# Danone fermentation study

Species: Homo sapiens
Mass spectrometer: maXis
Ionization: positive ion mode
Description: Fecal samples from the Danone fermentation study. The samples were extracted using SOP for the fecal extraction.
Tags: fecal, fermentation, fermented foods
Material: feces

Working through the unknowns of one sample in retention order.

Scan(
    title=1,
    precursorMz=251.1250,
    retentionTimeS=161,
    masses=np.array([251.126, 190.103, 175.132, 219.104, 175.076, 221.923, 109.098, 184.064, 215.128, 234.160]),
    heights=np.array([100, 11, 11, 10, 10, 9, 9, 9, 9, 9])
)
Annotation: Best ion formula, uncertain: C12H20NaO4+. A better scan would help confirm this.

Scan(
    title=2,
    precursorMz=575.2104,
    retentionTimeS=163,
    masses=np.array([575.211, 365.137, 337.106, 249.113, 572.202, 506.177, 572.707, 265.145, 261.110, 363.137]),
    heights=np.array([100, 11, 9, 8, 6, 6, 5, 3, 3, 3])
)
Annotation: Best ion formula, uncertain: C27H36NaO12+.
Peak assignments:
575.211 = C27H36NaO12+ precursor
365.137 = C20H22NaO5+
337.106 = C18H18NaO5+
265.145 = C15H21O4+
261.110 = C13H18NaO4+
249.113 = C14H17O4+

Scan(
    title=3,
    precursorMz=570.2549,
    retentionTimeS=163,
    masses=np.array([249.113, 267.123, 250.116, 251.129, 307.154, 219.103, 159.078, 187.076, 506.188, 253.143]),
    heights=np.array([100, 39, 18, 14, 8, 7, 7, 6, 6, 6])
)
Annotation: Tentatively Lyoniside, COc1cc(C2c3c(cc(OC)c(O)c3OC)CC(CO)C2COC2OCC(O)C(O)C2O)cc(OC)c1O or a related isomer (C27H36O12, [M+NH4]+).
Structure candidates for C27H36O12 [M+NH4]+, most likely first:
Lyoniside, COc1cc(C2c3c(cc(OC)c(O)c3OC)CC(CO)C2COC2OCC(O)C(O)C2O)cc(OC)c1O, p=0.52
COc1cc(C2c3c(cc(OC)c(O)c3OC)CC(COC3OC(CO)C(O)C(O)C3O)C2CO)ccc1O (in silico), p=0.04
COc1cc(C2c3c(cc(OC)c(O)c3OC)CC(CO)C2COC2OC(CO)C(O)C(O)C2O)ccc1O, p=0.04
not listed, p=0.40
Peak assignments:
307.154 = C17H23O5+
267.123 = C14H19O5+
253.143 = C14H21O4+
251.129 = C14H19O4+
249.113 = C14H17O4+
219.103 = C13H15O3+
187.076 = C12H11O2+

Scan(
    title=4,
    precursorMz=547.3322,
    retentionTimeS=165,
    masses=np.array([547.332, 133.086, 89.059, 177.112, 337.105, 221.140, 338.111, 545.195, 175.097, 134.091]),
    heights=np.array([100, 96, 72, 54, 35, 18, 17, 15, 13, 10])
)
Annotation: Tentatively dodecaethylene glycol, OCCOCCOCCOCCOCCOCCOCCOCCOCCOCCOCCOCCO (C24H50O13, [M+H]+). Likely class: Organooxygen compounds.
Structure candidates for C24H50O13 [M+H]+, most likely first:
dodecaethylene glycol, OCCOCCOCCOCCOCCOCCOCCOCCOCCOCCOCCOCCO, p=0.57
not listed, p=0.43
Peak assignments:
547.332 = C24H51O13+ precursor
221.140 = C10H21O5+
177.112 = C8H17O4+
175.097 = C8H15O4+
133.086 = C6H13O3+
89.059 = C4H9O2+

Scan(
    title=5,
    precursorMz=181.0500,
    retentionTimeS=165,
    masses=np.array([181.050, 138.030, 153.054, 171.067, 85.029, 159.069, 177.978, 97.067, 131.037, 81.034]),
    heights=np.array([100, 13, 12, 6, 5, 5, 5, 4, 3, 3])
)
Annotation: C9H9O4+; most likely C9H8O4 as [M+H]+. No structure assigned.

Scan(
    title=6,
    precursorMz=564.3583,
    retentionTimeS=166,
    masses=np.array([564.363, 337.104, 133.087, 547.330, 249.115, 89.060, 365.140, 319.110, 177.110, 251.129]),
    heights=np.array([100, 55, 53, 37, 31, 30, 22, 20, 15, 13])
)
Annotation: Best ion formula, uncertain: C24H54NO13+.
Peak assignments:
564.363 = C24H54NO13+ precursor
547.330 = C24H51O13+
251.129 = C14H19O4+
133.087 = C6H13O3+
89.060 = C4H9O2+

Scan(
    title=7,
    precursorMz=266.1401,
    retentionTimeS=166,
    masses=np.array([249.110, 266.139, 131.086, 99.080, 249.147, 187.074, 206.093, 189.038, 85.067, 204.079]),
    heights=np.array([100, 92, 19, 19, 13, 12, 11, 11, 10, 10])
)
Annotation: Ion formula C14H20NO4+; adduct and structure open. A better scan would help confirm this.

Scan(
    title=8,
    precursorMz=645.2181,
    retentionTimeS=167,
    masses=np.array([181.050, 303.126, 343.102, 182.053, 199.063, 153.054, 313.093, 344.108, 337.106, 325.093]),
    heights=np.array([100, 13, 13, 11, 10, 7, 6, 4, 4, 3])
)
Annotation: Best ion formula, uncertain: C32H37O14+.
Peak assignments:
343.102 = C15H19O9+
313.093 = C14H17O8+
181.050 = C9H9O4+
153.054 = C8H9O3+

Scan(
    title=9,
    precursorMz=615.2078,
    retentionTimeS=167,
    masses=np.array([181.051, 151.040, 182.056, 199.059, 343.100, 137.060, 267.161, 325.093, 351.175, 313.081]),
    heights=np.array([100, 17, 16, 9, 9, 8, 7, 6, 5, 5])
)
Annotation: C31H35O13+; most likely C31H34O13 as [M+H]+. No structure assigned. Likely class: Tannins.
Peak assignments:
351.175 = C26H23O+
343.100 = C15H19O9+
325.093 = C15H17O8+
267.161 = C15H23O4+
199.059 = C9H11O5+
181.051 = C9H9O4+
151.040 = C8H7O3+
137.060 = C8H9O2+

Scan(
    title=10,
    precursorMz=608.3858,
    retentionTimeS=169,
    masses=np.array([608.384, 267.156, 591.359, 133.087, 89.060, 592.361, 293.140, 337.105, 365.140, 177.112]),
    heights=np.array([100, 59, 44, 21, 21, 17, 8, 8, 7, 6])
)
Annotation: Ion formula C26H58NO14+; adduct and structure open. Likely class: Organooxygen compounds.
Peak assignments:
608.384 = C26H58NO14+ precursor
591.359 = C26H55O14+
293.140 = C16H21O5+
177.112 = C8H17O4+
133.087 = C6H13O3+
89.060 = C4H9O2+

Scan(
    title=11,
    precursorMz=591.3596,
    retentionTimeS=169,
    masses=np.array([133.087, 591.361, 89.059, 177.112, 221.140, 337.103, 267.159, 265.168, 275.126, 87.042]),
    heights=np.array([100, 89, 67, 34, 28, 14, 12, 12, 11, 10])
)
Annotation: [M+H]+ of C26H54O14, probably HO-PEG13-OH, OCCOCCOCCOCCOCCOCCOCCOCCOCCOCCOCCOCCOCCO. Likely class: Organooxygen compounds.
Structure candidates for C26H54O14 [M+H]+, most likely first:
HO-PEG13-OH, OCCOCCOCCOCCOCCOCCOCCOCCOCCOCCOCCOCCOCCO, p=0.73
not listed, p=0.27
Peak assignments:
591.361 = C26H55O14+ precursor
267.159 = C15H23O4+
221.140 = C10H21O5+ from *CCOCCOCCOCCOCCO
177.112 = C8H17O4+ from *CCOCCOCCOCCO
133.087 = C6H13O3+ from *CCOCCOCCO
89.059 = C4H9O2+ from *CCOCCO

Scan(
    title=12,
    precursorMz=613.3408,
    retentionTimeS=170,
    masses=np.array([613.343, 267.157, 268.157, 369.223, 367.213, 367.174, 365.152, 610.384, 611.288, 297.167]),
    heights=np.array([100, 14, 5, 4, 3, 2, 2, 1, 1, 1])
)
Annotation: Ion formula C26H54NaO14+; adduct and structure open. Another ion of the same compound would help confirm this.

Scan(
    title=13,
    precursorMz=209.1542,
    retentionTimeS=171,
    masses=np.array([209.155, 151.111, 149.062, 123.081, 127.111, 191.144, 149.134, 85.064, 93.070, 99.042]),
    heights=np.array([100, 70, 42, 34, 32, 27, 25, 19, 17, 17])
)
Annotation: Ion formula C13H21O2+; adduct and structure open.

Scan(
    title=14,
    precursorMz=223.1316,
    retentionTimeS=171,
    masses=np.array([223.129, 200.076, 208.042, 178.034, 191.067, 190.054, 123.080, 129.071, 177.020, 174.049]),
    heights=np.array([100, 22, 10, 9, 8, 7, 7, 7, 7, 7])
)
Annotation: Best ion formula, uncertain: C11H20NaO3+. A better scan would help confirm this.

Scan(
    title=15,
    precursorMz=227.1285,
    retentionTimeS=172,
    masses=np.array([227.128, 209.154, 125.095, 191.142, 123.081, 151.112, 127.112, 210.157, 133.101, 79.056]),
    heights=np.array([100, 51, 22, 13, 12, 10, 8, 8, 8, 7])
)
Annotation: Best ion formula, uncertain: C12H19O4+.
Peak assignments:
227.128 = C12H19O4+ precursor
151.112 = C10H15O+
133.101 = C10H13+
127.112 = C8H15O+
125.095 = C8H13O+
123.081 = C8H11O+
79.056 = C6H7+

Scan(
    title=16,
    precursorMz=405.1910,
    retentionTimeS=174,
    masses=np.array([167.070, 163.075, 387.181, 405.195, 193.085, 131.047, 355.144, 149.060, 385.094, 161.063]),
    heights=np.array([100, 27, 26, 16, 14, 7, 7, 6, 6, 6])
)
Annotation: C22H29O7+; most likely C22H28O7 as [M+H]+. No structure assigned.
Peak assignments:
405.195 = C22H29O7+ precursor
387.181 = C22H27O6+
193.085 = C11H13O3+
167.070 = C9H11O3+
163.075 = C10H11O2+
149.060 = C9H9O2+

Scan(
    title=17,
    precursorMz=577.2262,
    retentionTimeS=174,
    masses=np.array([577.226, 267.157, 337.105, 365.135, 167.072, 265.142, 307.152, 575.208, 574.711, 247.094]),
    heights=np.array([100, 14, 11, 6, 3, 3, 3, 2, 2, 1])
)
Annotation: Best ion formula, uncertain: C27H38NaO12+. A better scan would help confirm this.
Peak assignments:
577.226 = C27H38NaO12+ precursor
365.135 = C20H22NaO5+
337.105 = C18H18NaO5+
267.157 = C13H24NaO4+
247.094 = C12H16NaO4+
167.072 = C9H11O3+

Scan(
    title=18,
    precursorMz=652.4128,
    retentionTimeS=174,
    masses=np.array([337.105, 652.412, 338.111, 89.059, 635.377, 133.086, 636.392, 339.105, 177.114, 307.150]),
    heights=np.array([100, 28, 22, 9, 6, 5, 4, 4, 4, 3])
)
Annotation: Best ion formula, uncertain: C28H62NO15+.

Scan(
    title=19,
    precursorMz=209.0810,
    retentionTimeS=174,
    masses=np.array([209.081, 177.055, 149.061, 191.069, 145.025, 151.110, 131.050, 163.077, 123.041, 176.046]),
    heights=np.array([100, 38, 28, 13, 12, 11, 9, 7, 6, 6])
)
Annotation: C11H13O4+; most likely C11H12O4 as [M+H]+. No structure assigned. A better scan would help confirm this.
Structure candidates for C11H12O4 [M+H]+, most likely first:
Sinapaldehyde, COc1cc(C=CC=O)cc(OC)c1O, p=0.13
not listed, p=0.87
Peak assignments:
209.081 = C11H13O4+ precursor
191.069 = C11H11O3+
177.055 = C10H9O3+
149.061 = C9H9O2+
131.050 = C9H7O+

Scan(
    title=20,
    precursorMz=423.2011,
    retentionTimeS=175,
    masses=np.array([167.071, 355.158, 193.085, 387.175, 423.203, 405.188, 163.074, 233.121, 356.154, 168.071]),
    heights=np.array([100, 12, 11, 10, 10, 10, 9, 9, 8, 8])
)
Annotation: C22H31O8+; most likely C22H30O8 as [M+H]+. No structure assigned.
Structure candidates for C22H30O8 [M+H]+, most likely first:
5,5'-Dimethoxysecoisolariciresinol, COc1cc(CC(CO)C(CO)Cc2cc(OC)c(O)c(OC)c2)cc(OC)c1O, p=0.43
not listed, p=0.57
Peak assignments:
423.203 = C22H31O8+ precursor
405.188 = C22H29O7+
193.085 = C11H13O3+
167.071 = C9H11O3+

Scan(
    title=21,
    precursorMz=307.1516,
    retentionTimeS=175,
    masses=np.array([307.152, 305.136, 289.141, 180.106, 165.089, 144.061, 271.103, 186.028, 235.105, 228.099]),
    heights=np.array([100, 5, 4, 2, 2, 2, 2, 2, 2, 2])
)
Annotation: Best ion formula, uncertain: C15H24NaO5+.

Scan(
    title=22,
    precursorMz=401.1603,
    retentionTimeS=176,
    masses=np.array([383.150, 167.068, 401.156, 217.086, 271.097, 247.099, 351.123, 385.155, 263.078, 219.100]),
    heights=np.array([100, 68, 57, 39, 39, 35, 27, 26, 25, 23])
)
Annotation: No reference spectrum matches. Formula: undetermined. Neutral losses: H2O to 383.150.

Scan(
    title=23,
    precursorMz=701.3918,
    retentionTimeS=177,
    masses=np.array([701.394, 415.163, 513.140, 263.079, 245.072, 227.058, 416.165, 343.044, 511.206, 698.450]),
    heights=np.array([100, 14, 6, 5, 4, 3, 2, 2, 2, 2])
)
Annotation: Best ion formula, uncertain: C30H62NaO16+. Another ion of the same compound would help confirm this.

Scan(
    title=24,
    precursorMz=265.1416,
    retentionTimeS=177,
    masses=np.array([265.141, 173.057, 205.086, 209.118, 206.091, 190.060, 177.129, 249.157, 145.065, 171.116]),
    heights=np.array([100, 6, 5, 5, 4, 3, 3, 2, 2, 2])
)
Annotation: Best ion formula, uncertain: C13H22NaO4+. A better scan would help confirm this.

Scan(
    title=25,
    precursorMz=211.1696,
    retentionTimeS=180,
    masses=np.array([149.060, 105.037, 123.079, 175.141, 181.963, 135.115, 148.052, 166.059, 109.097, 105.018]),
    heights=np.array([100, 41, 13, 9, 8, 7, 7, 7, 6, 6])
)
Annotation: Best ion formula, uncertain: C13H23O2+. Much of the strong signal is not assigned to this ion.

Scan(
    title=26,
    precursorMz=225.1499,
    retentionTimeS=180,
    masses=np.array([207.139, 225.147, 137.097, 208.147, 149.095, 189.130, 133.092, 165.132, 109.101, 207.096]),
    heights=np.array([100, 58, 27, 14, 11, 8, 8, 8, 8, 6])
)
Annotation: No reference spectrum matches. Formula candidates: C13H21O3+, score 0.93. The first would be C13H20O3 as [M+H]+. Assuming C13H21O3+: main product ions: 207.139 C13H19O2+, 137.097 C9H13O+, 109.101 C8H13+. Neutral losses: H2O to 207.139.

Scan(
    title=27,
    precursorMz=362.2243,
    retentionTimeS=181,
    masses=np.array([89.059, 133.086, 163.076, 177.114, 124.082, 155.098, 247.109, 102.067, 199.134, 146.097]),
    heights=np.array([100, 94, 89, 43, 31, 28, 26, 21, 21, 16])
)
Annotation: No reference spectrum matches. Formula: undetermined. Low-mass fragments fit 146.097 C10H12N+, 89.059 C4H9O2+. Commonly read as 89.059 (polyethylene glycol unit), though other structures fit.

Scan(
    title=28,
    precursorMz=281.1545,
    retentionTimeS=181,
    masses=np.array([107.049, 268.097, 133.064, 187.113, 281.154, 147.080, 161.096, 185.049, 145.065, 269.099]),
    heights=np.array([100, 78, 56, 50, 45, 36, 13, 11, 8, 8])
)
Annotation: Best ion formula, uncertain: C19H21O2+.
Structure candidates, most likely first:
4-[7-(4-hydroxyphenyl)hepta-1,6-dienyl]phenol, Oc1ccc(C=CCCCC=Cc2ccc(O)cc2)cc1 as [M+H]+, p=0.19
1,7-bis(4-hydroxyphenyl)-(6E)-6-hepten-3-ol, Oc1ccc(C=CCCC(O)CCc2ccc(O)cc2)cc1 as [M+H-H2O]+, p=0.11
not listed, p=0.70
Peak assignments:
281.154 = C19H21O2+ precursor
187.113 = C13H15O+
161.096 = C11H13O+
147.080 = C10H11O+
145.065 = C10H9O+
133.064 = C9H9O+
107.049 = C7H7O+

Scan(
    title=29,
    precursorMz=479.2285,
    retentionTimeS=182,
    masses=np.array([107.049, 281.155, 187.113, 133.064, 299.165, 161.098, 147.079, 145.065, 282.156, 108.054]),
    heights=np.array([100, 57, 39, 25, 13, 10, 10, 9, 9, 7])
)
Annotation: Tentatively OCC1OC(OC(CCc2ccc(O)cc2)CC(O)CCc2ccc(O)cc2)C(O)C(O)C1O or a related isomer (C25H34O9, [M+H]+). Likely class: Diarylheptanoids.
Structure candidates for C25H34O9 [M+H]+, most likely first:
OCC1OC(OC(CCc2ccc(O)cc2)CC(O)CCc2ccc(O)cc2)C(O)C(O)C1O, p=0.32
OCC1OC(OC(CCc2ccc(O)cc2)C(O)CCCc2ccc(O)cc2)C(O)C(O)C1O, p=0.04
not listed, p=0.64
Peak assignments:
299.165 = C19H23O3+
281.155 = C19H21O2+
187.113 = C13H15O+
145.065 = C10H9O+
133.064 = C9H9O+
107.049 = C7H7O+

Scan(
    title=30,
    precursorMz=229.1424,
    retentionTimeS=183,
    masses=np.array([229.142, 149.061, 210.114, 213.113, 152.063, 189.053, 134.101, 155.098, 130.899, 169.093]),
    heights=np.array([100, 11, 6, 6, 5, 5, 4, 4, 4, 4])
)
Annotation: Best ion formula, uncertain: C12H21O4+. A better scan would help confirm this.

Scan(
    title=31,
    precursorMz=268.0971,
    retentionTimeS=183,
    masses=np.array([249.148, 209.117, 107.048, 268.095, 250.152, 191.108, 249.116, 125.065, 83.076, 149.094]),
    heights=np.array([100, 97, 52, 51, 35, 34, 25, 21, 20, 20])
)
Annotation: Best ion formula, uncertain: C16H14NO3+. A better scan would help confirm this. Much of the strong signal is not assigned to this ion.

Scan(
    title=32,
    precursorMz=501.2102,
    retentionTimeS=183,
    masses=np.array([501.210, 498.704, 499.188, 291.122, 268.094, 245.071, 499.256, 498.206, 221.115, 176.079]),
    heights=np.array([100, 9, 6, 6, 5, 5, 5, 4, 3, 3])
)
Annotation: Best ion formula, uncertain: C25H34NaO9+. A better scan would help confirm this.

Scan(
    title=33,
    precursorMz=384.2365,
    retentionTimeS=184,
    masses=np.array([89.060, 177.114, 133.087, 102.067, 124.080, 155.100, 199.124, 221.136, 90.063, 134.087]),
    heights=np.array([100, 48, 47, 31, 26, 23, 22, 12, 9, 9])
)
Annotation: Best ion formula, uncertain: C20H34NO6+. A better scan would help confirm this.
Peak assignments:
133.087 = C6H13O3+
89.060 = C4H9O2+

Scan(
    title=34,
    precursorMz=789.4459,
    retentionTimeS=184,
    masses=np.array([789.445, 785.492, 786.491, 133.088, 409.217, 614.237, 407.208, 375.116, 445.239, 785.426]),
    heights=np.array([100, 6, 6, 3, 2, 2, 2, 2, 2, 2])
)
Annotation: Best ion formula, uncertain: C34H70NaO18+. Another ion of the same compound would help confirm this.
